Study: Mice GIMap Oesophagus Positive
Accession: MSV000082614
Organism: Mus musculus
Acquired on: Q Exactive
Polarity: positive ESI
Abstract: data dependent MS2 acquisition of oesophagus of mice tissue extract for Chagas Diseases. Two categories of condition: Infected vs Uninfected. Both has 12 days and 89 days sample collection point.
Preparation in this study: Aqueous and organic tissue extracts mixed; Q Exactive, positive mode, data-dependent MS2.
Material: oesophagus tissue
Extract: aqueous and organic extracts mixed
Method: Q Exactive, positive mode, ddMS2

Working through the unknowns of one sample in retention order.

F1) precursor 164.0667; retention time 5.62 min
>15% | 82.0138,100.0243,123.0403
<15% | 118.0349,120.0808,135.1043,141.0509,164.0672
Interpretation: Reads as magnesium adduct ion (MgC6H10N3O+). Confidence 0.56.

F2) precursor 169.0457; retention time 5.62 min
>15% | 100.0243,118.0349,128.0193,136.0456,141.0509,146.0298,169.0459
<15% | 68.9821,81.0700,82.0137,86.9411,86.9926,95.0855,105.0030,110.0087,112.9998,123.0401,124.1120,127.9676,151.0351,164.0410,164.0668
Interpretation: Reads as magnesium adduct ion (MgC5H9N2O3+). Confidence 0.91.

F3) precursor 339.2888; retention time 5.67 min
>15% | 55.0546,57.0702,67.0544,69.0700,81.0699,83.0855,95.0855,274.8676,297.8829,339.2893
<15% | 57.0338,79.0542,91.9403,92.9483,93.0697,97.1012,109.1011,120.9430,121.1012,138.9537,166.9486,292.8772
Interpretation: Low-mass fragments fit 81.0699 C6H9+, 69.0700 C5H9+, 55.0546 C4H7+.

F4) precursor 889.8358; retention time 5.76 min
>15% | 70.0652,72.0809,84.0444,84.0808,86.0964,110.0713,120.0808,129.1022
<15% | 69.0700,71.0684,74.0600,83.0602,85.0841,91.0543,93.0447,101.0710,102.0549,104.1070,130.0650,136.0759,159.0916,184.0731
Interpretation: Low-mass fragments fit 86.0964 C5H12N+, 84.0808 C5H10N+, 70.0652 C4H8N+. Commonly read as 84.0808 (lysine or pipecolate immonium), 70.0652 (proline immonium), though other structures fit.

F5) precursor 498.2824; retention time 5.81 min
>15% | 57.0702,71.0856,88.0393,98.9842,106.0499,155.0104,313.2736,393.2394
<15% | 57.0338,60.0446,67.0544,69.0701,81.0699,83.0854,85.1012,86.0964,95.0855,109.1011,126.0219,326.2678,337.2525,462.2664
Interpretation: A weak lead: LPS 16:0, C22H44NO9P, [M+H]+. Confidence 0.61.

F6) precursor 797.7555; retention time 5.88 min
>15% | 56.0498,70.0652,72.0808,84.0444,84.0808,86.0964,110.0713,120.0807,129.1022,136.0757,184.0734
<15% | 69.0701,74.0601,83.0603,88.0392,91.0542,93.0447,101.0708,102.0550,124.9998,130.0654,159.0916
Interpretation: Low-mass fragments fit 86.0964 C5H12N+, 84.0808 C5H10N+, 70.0652 C4H8N+. Commonly read as 84.0808 (lysine or pipecolate immonium), 70.0652 (proline immonium), though other structures fit.

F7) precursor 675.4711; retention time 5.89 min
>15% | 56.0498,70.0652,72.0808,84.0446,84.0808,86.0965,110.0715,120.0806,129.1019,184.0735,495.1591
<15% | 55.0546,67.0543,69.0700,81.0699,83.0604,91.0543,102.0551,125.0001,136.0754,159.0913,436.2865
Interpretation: Low-mass fragments fit 86.0965 C5H12N+, 84.0808 C5H10N+, 70.0652 C4H8N+. Commonly read as 84.0808 (lysine or pipecolate immonium), 70.0652 (proline immonium), though other structures fit.

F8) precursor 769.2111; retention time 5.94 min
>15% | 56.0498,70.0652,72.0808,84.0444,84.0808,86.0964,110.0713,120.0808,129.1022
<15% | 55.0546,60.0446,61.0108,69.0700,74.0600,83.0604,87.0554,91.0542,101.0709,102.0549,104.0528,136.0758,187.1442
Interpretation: Low-mass fragments fit 86.0964 C5H12N+, 84.0808 C5H10N+, 70.0652 C4H8N+. Commonly read as 84.0808 (lysine or pipecolate immonium), 70.0652 (proline immonium), though other structures fit.

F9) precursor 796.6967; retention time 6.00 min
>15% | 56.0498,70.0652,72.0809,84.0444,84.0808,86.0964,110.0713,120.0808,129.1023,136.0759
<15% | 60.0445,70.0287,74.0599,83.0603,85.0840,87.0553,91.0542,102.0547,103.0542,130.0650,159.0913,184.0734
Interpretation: Low-mass fragments fit 86.0964 C5H12N+, 84.0808 C5H10N+, 70.0652 C4H8N+. Commonly read as 84.0808 (lysine or pipecolate immonium), 70.0652 (proline immonium), though other structures fit.

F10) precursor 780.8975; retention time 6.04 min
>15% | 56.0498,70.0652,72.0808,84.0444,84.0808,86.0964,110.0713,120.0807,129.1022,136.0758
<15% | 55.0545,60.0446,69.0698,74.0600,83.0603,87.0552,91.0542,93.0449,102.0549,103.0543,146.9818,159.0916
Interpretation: Low-mass fragments fit 86.0964 C5H12N+, 84.0808 C5H10N+, 70.0652 C4H8N+. Commonly read as 84.0808 (lysine or pipecolate immonium), 70.0652 (proline immonium), though other structures fit.

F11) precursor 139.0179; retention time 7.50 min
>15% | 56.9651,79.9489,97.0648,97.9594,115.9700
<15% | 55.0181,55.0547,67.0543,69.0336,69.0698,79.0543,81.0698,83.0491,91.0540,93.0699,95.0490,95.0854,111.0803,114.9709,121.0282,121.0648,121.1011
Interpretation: Low-mass fragments fit 55.0547 C4H7+.
